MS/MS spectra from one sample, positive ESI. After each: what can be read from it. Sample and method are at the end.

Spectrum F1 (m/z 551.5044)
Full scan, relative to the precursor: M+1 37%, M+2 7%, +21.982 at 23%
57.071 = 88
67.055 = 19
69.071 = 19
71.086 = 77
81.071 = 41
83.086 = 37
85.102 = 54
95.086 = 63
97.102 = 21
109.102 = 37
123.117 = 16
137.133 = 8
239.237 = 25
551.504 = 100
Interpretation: Tentative composition C35H67O4+. Retention 873 s.
Annotated peaks: 57.071 C4H9+ | 67.055 C5H7+ | 69.071 C5H9+ | 71.086 C5H11+ | 81.071 C6H9+ | 83.086 C6H11+ | 85.102 C6H13+ | 95.086 C7H11+ | 97.102 C7H13+ | 109.102 C8H13+ | 123.117 C9H15+ | 137.133 C10H17+ | 239.237 C16H31O+ | 551.504 precursor

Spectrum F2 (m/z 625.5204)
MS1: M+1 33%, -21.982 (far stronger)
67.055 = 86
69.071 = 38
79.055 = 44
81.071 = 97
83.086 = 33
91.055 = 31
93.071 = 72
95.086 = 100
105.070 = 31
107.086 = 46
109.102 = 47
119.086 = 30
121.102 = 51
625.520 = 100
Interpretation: C41H69O4+; most likely C41H70O5 as [M+H-H2O]+. No structure assigned. Retention 868 s.
Annotated peaks: 67.055 C5H7+ | 69.071 C5H9+ | 79.055 C6H7+ | 81.071 C6H9+ | 83.086 C6H11+ | 91.055 C7H7+ | 93.071 C7H9+ | 95.086 C7H11+ | 105.070 C8H9+ | 107.086 C8H11+ | 109.102 C8H13+ | 119.086 C9H11+ | 121.102 C9H13+ | 625.520 precursor

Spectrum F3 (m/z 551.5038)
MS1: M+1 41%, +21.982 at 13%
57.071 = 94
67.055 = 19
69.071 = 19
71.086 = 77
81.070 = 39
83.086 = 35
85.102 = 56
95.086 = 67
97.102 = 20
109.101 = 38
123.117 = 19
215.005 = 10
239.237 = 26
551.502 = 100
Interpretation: Tentative composition C35H67O4+. Retention 897 s.
Annotated peaks: 57.071 C4H9+ | 67.055 C5H7+ | 69.071 C5H9+ | 71.086 C5H11+ | 81.070 C6H9+ | 83.086 C6H11+ | 85.102 C6H13+ | 95.086 C7H11+ | 97.102 C7H13+ | 109.101 C8H13+ | 123.117 C9H15+ | 551.502 precursor

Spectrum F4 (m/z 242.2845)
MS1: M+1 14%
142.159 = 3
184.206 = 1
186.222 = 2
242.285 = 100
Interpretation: Likely Tetrabutylammonium, CCCC[N+](CCCC)(CCCC)CCCC or a close isomer (C16H36N, [M]+). Retention 886 s.
Annotated peaks: 142.159 C9H20N+ | 184.206 C12H26N+ (C4H10 lost) | 186.222 C12H28N+ (C4H8 lost) | 242.285 precursor
Chance of each structure for C16H36N [M]+: Tetrabutylammonium, CCCC[N+](CCCC)(CCCC)CCCC, p=0.48 | none of these, p=0.52

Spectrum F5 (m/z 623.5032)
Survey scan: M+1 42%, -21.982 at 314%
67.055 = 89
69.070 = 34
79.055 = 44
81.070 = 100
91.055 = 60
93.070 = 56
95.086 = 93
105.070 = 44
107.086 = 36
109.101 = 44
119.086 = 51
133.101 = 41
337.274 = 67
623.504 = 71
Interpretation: Tentative composition C41H67O4+. Retention 858 s.
Annotated peaks: 67.055 C5H7+ | 69.070 C5H9+ | 79.055 C6H7+ | 81.070 C6H9+ | 91.055 C7H7+ | 93.070 C7H9+ | 95.086 C7H11+ | 105.070 C8H9+ | 107.086 C8H11+ | 109.101 C8H13+ | 119.086 C9H11+ | 133.101 C10H13+ | 337.274 C21H37O3+ | 623.504 precursor

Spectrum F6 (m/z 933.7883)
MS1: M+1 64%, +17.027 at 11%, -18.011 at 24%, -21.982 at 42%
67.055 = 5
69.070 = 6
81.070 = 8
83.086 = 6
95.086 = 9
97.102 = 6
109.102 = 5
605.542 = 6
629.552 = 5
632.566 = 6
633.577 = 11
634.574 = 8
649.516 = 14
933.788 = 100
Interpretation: Tentative composition C59H106NaO6+. Retention 897 s.
Annotated peaks: 67.055 C5H7+ | 69.070 C5H9+ | 81.070 C6H9+ | 83.086 C6H11+ | 95.086 C7H11+ | 97.102 C7H13+ | 109.102 C8H13+ | 649.516 C41H70NaO4+ | 933.788 precursor

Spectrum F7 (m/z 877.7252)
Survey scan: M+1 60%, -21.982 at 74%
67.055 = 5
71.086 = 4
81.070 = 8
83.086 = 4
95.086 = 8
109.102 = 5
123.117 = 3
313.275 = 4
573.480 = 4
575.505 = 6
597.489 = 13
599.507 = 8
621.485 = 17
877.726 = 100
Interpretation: Tentative composition C55H98NaO6+. Retention 858 s.
Annotated peaks: 67.055 C5H7+ | 71.086 C5H11+ | 81.070 C6H9+ | 83.086 C6H11+ | 95.086 C7H11+ | 109.102 C8H13+ | 123.117 C9H15+ | 313.275 C19H37O3+ | 599.507 C39H67O4+ | 621.485 C39H66NaO4+ | 877.726 precursor

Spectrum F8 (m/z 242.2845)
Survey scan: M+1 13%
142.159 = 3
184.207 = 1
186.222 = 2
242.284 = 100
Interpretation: Likely Tetrabutylammonium, CCCC[N+](CCCC)(CCCC)CCCC or a close isomer (C16H36N, [M]+). Retention 898 s.
Annotated peaks: 142.159 C9H20N+ | 184.207 C12H26N+ (C4H10 lost) | 186.222 C12H28N+ (C4H8 lost) | 242.284 precursor
Chance of each structure for C16H36N [M]+: Tetrabutylammonium, CCCC[N+](CCCC)(CCCC)CCCC, p=0.48 | none of these, p=0.52

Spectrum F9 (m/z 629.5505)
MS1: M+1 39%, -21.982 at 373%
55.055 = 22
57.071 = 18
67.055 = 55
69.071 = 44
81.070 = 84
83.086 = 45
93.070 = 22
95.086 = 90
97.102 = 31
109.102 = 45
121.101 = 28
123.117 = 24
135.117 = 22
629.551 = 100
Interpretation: Tentative composition C41H73O4+. Retention 903 s.
Annotated peaks: 55.055 C4H7+ | 57.071 C4H9+ | 67.055 C5H7+ | 69.071 C5H9+ | 81.070 C6H9+ | 83.086 C6H11+ | 93.070 C7H9+ | 95.086 C7H11+ | 97.102 C7H13+ | 109.102 C8H13+ | 121.101 C9H13+ | 123.117 C9H15+ | 135.117 C10H15+ | 629.551 precursor

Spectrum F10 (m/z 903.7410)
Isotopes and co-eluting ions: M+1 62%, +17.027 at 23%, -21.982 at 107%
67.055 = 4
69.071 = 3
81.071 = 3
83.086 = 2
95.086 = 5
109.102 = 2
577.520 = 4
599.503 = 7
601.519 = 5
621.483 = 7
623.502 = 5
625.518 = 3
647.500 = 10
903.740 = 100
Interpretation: Ion formula C57H100NaO6+; adduct and structure open. Retention 855 s.
Annotated peaks: 67.055 C5H7+ | 69.071 C5H9+ | 81.071 C6H9+ | 83.086 C6H11+ | 95.086 C7H11+ | 109.102 C8H13+ | 623.502 C39H68NaO4+ | 903.740 precursor

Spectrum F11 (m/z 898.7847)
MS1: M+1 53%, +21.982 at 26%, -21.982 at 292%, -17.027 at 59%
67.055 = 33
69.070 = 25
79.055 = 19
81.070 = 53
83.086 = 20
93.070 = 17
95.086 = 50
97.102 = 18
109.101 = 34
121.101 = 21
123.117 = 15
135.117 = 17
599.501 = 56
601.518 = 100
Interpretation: Ion formula C57H104NO6+; adduct and structure open. Retention 905 s.
Annotated peaks: 67.055 C5H7+ | 69.070 C5H9+ | 79.055 C6H7+ | 81.070 C6H9+ | 83.086 C6H11+ | 93.070 C7H9+ | 95.086 C7H11+ | 97.102 C7H13+ | 109.101 C8H13+ | 121.101 C9H13+ | 123.117 C9H15+ | 135.117 C10H15+

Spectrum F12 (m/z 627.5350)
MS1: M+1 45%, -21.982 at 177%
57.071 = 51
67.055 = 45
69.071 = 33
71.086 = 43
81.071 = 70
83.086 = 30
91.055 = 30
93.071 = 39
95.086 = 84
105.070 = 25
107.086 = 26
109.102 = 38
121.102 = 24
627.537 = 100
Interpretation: C41H71O4+; most likely C41H72O5 as [M+H-H2O]+. No structure assigned. Retention 893 s.
Annotated peaks: 57.071 C4H9+ | 67.055 C5H7+ | 69.071 C5H9+ | 71.086 C5H11+ | 81.071 C6H9+ | 83.086 C6H11+ | 91.055 C7H7+ | 93.071 C7H9+ | 95.086 C7H11+ | 105.070 C8H9+ | 107.086 C8H11+ | 109.102 C8H13+ | 121.102 C9H13+ | 627.537 precursor

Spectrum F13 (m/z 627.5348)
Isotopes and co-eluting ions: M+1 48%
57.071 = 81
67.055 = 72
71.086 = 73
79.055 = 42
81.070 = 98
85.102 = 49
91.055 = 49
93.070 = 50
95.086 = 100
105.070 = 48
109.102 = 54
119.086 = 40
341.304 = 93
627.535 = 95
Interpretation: Tentative composition C41H71O4+. Retention 880 s.
Annotated peaks: 57.071 C4H9+ | 67.055 C5H7+ | 71.086 C5H11+ | 79.055 C6H7+ | 81.070 C6H9+ | 85.102 C6H13+ | 91.055 C7H7+ | 93.070 C7H9+ | 95.086 C7H11+ | 105.070 C8H9+ | 109.102 C8H13+ | 119.086 C9H11+ | 627.535 precursor

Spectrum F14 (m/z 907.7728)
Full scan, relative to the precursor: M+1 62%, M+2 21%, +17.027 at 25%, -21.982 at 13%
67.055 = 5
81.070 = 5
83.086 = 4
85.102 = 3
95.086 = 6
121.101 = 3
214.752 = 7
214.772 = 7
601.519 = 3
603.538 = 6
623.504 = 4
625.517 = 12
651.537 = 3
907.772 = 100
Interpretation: Tentative composition C57H104NaO6+. Retention 891 s.
Annotated peaks: 67.055 C5H7+ | 81.070 C6H9+ | 83.086 C6H11+ | 85.102 C6H13+ | 95.086 C7H11+ | 121.101 C9H13+ | 603.538 C39H71O4+ | 623.504 C39H68NaO4+ | 625.517 C39H70NaO4+ | 651.537 C41H72NaO4+ | 907.772 precursor

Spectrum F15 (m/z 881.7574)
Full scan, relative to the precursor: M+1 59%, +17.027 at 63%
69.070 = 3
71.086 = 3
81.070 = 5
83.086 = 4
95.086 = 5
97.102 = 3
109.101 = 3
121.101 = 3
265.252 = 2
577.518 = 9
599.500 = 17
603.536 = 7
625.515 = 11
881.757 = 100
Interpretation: Ion formula C55H102NaO6+; adduct and structure open. Class: Glycerolipids. Retention 894 s.
Annotated peaks: 69.070 C5H9+ | 71.086 C5H11+ | 81.070 C6H9+ | 83.086 C6H11+ | 95.086 C7H11+ | 97.102 C7H13+ | 109.101 C8H13+ | 121.101 C9H13+ | 577.518 C35H70NaO4+ | 881.757 precursor

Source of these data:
Organism: Mus musculus
Acquired on: Thermo Q Exactive HF-X Orbitrap
Run details: extract: water/methanol/MTBE liquid-liquid partition; method: reversed phase C18 lipidomics, positive/negative switching; strain: C57BL/6J; genotype: wild type; material: liver; experimental factor(s): p53 +/+
Title: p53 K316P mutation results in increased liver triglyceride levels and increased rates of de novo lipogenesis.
